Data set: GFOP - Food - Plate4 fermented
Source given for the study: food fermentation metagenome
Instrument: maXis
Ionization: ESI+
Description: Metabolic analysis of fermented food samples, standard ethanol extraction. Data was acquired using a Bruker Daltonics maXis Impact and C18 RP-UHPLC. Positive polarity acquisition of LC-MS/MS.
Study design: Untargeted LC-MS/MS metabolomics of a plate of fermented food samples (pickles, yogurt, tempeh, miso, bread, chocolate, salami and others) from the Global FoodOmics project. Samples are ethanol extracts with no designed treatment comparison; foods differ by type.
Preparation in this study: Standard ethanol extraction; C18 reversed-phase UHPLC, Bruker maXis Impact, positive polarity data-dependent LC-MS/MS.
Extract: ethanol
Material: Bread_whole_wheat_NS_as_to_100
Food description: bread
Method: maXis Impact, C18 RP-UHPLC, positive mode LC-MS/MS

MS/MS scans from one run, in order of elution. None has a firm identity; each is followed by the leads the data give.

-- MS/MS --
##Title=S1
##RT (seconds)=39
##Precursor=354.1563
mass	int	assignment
147.082	5
174.091	25	C11H12NO+ loss of C6H12O6
192.102	53	C11H14NO2+ loss of C6H10O5
193.105	8
205.107	7	C9H17O5+ loss of C8H7NO2
264.123	41	C14H18NO4+ loss of C3H6O3
265.123	5
354.156	100	precursor
Interpretation: C17H24NO7+; most likely C17H23NO7 as [M+H]+. No structure assigned.

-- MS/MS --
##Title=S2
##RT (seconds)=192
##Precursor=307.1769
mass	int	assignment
114.103	5	C5H12N3+ loss of C10H11NO3
117.033	3
145.027	43	C9H5O2+ loss of C6H18N4O
146.034	3
147.048	3
149.061	7
175.039	7	C10H7O3+ loss of C5H16N4
177.054	100	C10H9O3+ loss of C5H14N4
178.056	8
251.089	19
Interpretation: Tentatively Feruloyl agmatine, COc1cc(C=CC(=O)NCCCCNC(=N)N)ccc1O (C15H22N4O3, [M+H]+). Likely class: Cinnamic acids and derivatives.
Chance of each structure for C15H22N4O3 [M+H]+: 0.51 Feruloyl agmatine, COc1cc(C=CC(=O)NCCCCNC(=N)N)ccc1O; 0.49 none of these

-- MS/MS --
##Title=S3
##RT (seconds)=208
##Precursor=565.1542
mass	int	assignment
325.072	50	C18H13O6+
337.071	42	C19H13O6+
349.072	40
379.079	100
380.088	36	C21H16O7+•
391.079	65
409.090	81
427.104	42	C22H19O9+ loss of C4H10O5
511.123	52	C26H23O11+ loss of 3 H2O
529.132	37	C26H25O12+ loss of 2 H2O
Interpretation: Ion formula C26H29O14+; adduct and structure open. Likely class: Flavonoids.

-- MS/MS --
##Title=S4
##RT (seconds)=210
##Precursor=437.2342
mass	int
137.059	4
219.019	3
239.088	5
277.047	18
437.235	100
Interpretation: Tentative composition C18H38NaO10+. Another ion of the same compound would help confirm this.

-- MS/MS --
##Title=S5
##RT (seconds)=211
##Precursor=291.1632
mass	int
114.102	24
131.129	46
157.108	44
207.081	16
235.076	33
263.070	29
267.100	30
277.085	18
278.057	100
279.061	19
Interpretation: Fragments with one fitting formula: 131.129 C5H15N4+, 114.102 C5H12N3+.

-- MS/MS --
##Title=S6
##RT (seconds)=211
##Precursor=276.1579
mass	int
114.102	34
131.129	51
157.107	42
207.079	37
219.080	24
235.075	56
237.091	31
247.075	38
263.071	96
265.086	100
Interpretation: Fragments with one fitting formula: 157.107 C6H13N4O+, 131.129 C5H15N4+, 114.102 C5H12N3+.

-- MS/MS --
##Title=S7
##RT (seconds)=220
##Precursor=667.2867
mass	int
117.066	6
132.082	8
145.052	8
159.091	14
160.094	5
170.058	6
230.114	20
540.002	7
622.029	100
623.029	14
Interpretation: Fragments with one fitting formula: 159.091 C10H11N2+, 117.066 C4H9N2O2+.

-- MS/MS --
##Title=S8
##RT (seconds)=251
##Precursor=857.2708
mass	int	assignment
85.029	16	C4H5O2+
127.038	19	C6H7O3+
135.043	18	C8H7O2+
145.049	100	C6H9O4+
163.060	59	C6H11O5+
185.059	15	C12H9O2+
203.069	25	C12H11O3+
233.081	30	C13H13O4+
325.113	29	C12H21O10+
353.102	20	C20H17O6+
Interpretation: Tentatively OCC1OC(OCC2OC(Oc3cc4c(cc3C3OCC5C(c6ccc7c(c6)OCO7)OCC35)OCO4)C(OC3OC(CO)C(O)C(O)C3O)C(O)C2O)C(O)C(O)C1O or a related isomer (C38H48O22, [M+H]+).
Chance of each structure for C38H48O22 [M+H]+: 0.26 OCC1OC(OCC2OC(Oc3cc4c(cc3C3OCC5C(c6ccc7c(c6)OCO7)OCC35)OCO4)C(OC3OC(CO)C(O)C(O)C3O)C(O)C2O)C(O)C(O)C1O; 0.07 OCC1OC(OCC2OC(Oc3cc4c(cc3C3OCC5C(c6ccc7c(c6)OCO7)OCC35)OCO4)C(O)C(OC3OC(CO)C(O)C(O)C3O)C2O)C(O)C(O)C1O; 0.05 OCC1OC(OCC2OC(OCC3OC(Oc4cc5c(cc4C4OCC6C(c7ccc8c(c7)OCO8)OCC46)OCO5)C(O)C(O)C3O)C(O)C(O)C2O)C(O)C(O)C1O; 0.05 OCC1OC(OCC2OC(Oc3cc(C4OCC5C(c6ccc7c(c6)OCO7)OCC45)cc4c3OCO4)C(OC3OC(CO)C(O)C(O)C3O)C(O)C2O)C(O)C(O)C1O; 0.57 none of these

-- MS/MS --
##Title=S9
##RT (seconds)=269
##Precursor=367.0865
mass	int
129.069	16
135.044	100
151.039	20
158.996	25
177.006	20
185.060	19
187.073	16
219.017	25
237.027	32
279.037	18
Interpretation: Probably not a sample metabolite as such: calcium adduct ion, CaC7H23N2O12+.

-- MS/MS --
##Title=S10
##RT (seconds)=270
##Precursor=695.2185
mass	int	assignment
135.044	100	C8H7O2+
151.038	21	C8H7O3+
173.060	37	C11H9O2+
185.059	37	C12H9O2+
203.070	79	C12H11O3+
215.070	29	C13H11O3+
233.080	65	C13H13O4+
323.094	22
335.090	23	C20H15O5+
353.102	24	C20H17O6+
Interpretation: Tentatively OCC1OC(OC2C(O)C(CO)OC(Oc3cc4c(cc3C3OCC5C(c6ccc7c(c6)OCO7)OCC35)OCO4)C2O)C(O)C(O)C1O or a related isomer (C32H38O17, [M+H]+). Likely class: Lignan glycosides.
Chance of each structure for C32H38O17 [M+H]+: 0.20 Neocuscutoside C, OCC1OC(OCC2OC(Oc3cc4c(cc3C3OCC5C(c6ccc7c(c6)OCO7)OCC35)OCO4)C(O)C(O)C2O)C(O)C(O)C1O; 0.16 Sesaminol glucosyl-(1->2)-glucoside, OCC1OC(OC2C(Oc3cc4c(cc3C3OCC5C(c6ccc7c(c6)OCO7)OCC35)OCO4)OC(CO)C(O)C2O)C(O)C(O)C1O; 0.07 OCC1OC(OC2C(CO)OC(Oc3cc4c(cc3C3OCC5C(c6ccc7c(c6)OCO7)OCC35)OCO4)C(O)C2O)C(O)C(O)C1O; 0.04 OCC1OC(OC2C(O)C(CO)OC(Oc3cc4c(cc3C3OCC5C(c6ccc7c(c6)OCO7)OCC35)OCO4)C2O)C(O)C(O)C1O; 0.53 none of these

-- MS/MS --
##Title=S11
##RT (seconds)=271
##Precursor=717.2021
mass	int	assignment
135.043	71	C8H7O2+
145.049	11	C6H9O4+
173.061	9
203.070	36	C12H11O3+
215.071	10
233.081	25	C13H13O4+
347.099	10
487.143	100
488.149	19
717.198	55	precursor
Interpretation: Tentatively Sesaminol glucosyl-(1->2)-glucoside, OCC1OC(OC2C(Oc3cc4c(cc3C3OCC5C(c6ccc7c(c6)OCO7)OCC35)OCO4)OC(CO)C(O)C2O)C(O)C(O)C1O or a related isomer (C32H38O17, [M+Na]+). Likely class: Lignan glycosides.
Chance of each structure for C32H38O17 [M+Na]+: 0.08 Neocuscutoside C, OCC1OC(OCC2OC(Oc3cc4c(cc3C3OCC5C(c6ccc7c(c6)OCO7)OCC35)OCO4)C(O)C(O)C2O)C(O)C(O)C1O; 0.07 Sesaminol glucosyl-(1->2)-glucoside, OCC1OC(OC2C(Oc3cc4c(cc3C3OCC5C(c6ccc7c(c6)OCO7)OCC35)OCO4)OC(CO)C(O)C2O)C(O)C(O)C1O; 0.05 OCC1OC(OC2C(CO)OC(Oc3cc4c(cc3C3OCC5C(c6ccc7c(c6)OCO7)OCC35)OCO4)C(O)C2O)C(O)C(O)C1O; 0.04 OCC1OC(OC2C(O)C(CO)OC(Oc3cc4c(cc3C3OCC5C(c6ccc7c(c6)OCO7)OCC35)OCO4)C2O)C(O)C(O)C1O; 0.03 O=C(c1ccc2c(c1)OCO2)C1COC(c2ccc3c(c2)OCO3)C1COC1OC(CO)C(OC2OC(CO)C(O)C(O)C2O)C(O)C1O; 0.73 none of these

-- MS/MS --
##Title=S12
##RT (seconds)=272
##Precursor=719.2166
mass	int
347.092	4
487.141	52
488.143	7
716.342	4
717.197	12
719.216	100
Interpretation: Formula candidates: C32H40NaO17+ (89% of fragment height). Top candidate: [M+Na]+ of C32H40O17. Assuming C32H40NaO17+: assigned ions: 487.141 C19H28NaO13+, 347.092 C21H15O5+.

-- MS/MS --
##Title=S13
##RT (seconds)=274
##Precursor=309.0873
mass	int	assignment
205.075	7	C14H9N2+ loss of C3H4O4
206.084	18	C14H10N2+•
207.089	8
234.079	4
235.086	9	C15H11N2O+ loss of C2H2O3
263.082	100	C16H11N2O2+ loss of CH2O2
264.084	14
281.097	9
292.224	5
309.087	7	precursor
Interpretation: Likely Flazin, O=C(O)c1cc2c([nH]c3ccccc32)c(-c2ccc(CO)o2)n1 (C17H12N2O4, [M+H]+). Likely class: Harmala alkaloids.
Chance of each structure for C17H12N2O4 [M+H]+: 0.81 Flazin, O=C(O)c1cc2c([nH]c3ccccc32)c(-c2ccc(CO)o2)n1; 0.19 none of these

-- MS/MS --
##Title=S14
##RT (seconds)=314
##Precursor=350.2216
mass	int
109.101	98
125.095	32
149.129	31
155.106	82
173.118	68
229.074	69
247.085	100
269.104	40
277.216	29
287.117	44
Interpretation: Fragments with one fitting formula: 173.118 C9H17O3+, 109.101 C8H13+.

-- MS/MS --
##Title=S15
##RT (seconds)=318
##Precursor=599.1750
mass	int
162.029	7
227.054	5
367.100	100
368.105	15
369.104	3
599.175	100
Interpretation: C28H32NaO13+; most likely C28H32O13 as [M+Na]+. No structure assigned.

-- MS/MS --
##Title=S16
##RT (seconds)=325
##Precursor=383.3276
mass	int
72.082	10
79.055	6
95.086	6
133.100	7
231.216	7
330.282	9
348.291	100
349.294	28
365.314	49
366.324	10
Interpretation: Precursor loses H2O + NH3 to 348.291. Fragments with one fitting formula: 133.100 C10H13+, 95.086 C7H11+.

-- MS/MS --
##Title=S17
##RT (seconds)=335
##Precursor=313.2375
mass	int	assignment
107.085	22	C8H11+
109.101	29	C8H13+
127.111	25	C8H15O+ loss of C10H18O3
135.116	24	C10H15+ loss of C8H18O4
141.128	100
151.110	18
163.111	22	C11H15O+ loss of C7H18O3
169.122	18	C10H17O2+ loss of C8H16O2
277.215	24	C18H29O2+ loss of 2 H2O
295.226	20	C18H31O3+ loss of H2O
Interpretation: Ion formula C18H33O4+; adduct and structure open.

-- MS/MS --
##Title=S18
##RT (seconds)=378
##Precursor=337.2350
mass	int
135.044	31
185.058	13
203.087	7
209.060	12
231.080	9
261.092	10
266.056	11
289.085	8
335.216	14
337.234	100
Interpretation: Tentative composition C18H34NaO4+. A better scan would help confirm this.

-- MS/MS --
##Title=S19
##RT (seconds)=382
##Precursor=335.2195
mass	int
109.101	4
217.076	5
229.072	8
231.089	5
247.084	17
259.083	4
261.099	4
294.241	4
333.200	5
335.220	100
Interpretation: Tentative composition C18H32NaO4+. This spectrum alone may not be enough to confirm it.

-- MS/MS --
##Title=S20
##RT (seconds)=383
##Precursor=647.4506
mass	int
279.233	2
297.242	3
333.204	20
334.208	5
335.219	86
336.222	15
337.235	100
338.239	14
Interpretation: Tentative composition C36H64NaO8+.

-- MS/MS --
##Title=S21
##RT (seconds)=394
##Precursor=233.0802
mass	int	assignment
115.055	11	C9H7+ loss of C4H6O4
128.062	16	C10H8+•
129.071	25
135.044	100	C8H7O2+ loss of C5H6O2
136.049	10
143.047	10
157.067	13
173.059	21	C11H9O2+ loss of C2H4O2
185.060	13	C12H9O2+ loss of CH4O2
186.067	25	C12H10O2+•
Interpretation: C13H13O4+; most likely C13H12O4 as [M+H]+. No structure assigned. Likely class: Benzodioxoles.
Chance of each structure: 0.08 Samin, OC1OCC2C(c3ccc4c(c3)OCO4)OCC12 as [M+H-H2O]+; 0.04 O=C1CC(C=Cc2ccc3c(c2)OCO3)CO1 as [M+H]+ (in silico); 0.04 5-(1,3-benzodioxol-5-yl)-3-methylpenta-2,4-dienoic acid, CC(C=Cc1ccc2c(c1)OCO2)=CC(=O)O as [M+H]+; 0.84 none of these

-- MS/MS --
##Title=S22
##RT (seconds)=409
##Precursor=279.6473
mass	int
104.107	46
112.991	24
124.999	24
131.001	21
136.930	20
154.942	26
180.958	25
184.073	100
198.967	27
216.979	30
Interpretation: Not annotated.

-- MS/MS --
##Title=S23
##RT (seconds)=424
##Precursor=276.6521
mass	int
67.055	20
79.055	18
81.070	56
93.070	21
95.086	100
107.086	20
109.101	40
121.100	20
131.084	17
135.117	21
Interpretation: No confident match or formula.

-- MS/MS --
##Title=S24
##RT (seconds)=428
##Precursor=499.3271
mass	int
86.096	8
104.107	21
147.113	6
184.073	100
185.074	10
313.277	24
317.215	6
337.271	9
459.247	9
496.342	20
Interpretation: Fragments with one fitting formula: 147.113 C6H15N2O2+, 104.107 C5H14NO+, 86.096 C5H12N+. Commonly read as 104.107 (choline), though other structures fit.

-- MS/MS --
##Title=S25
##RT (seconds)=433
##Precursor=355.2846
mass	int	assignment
81.070	53	C6H9+
95.086	100	C7H11+
109.101	58	C8H13+
121.103	40
123.116	47	C9H15+
133.101	37	C10H13+
147.118	46
149.132	31	C11H17+
245.228	62
263.238	87	C18H31O+ loss of C3H8O3
Interpretation: C21H39O4+; most likely C21H38O4 as [M+H]+. No structure assigned.

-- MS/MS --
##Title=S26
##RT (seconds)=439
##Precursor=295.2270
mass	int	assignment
81.034	95	C5H5O+
81.070	38	C6H9+
93.070	36	C7H9+
95.049	50	C6H7O+
95.085	32	C7H11+
105.070	33	C8H9+ loss of C10H22O3
107.086	36	C8H11+ loss of C10H20O3
133.101	43	C10H13+ loss of C8H18O3
151.111	100	C10H15O+ loss of C8H16O2
165.127	80	C11H17O+ loss of C7H14O2
Interpretation: Probably FA 18:3;O, C18H30O3, as [M+H]+.

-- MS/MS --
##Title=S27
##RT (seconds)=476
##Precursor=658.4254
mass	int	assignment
133.086	22	C6H13O3+
196.133	100	C11H18NO2+
197.138	28
214.140	79
314.195	42	C16H28NO5+
363.251	33
427.281	25	C22H39N2O6+
527.334	57
640.419	39	C33H58N3O9+ loss of H2O
Interpretation: Tentative composition C33H60N3O10+.
Chance of each structure for C33H59N3O10 [M+H]+: 0.20 CC(C)C(O)C(=O)N(C)C(C(=O)OC(C(=O)N(C)C(C(=O)OC(C(=O)N(C)C(C(=O)O)C(C)C)C(C)C)C(C)C)C(C)C)C(C)C (in silico); 0.80 none of these
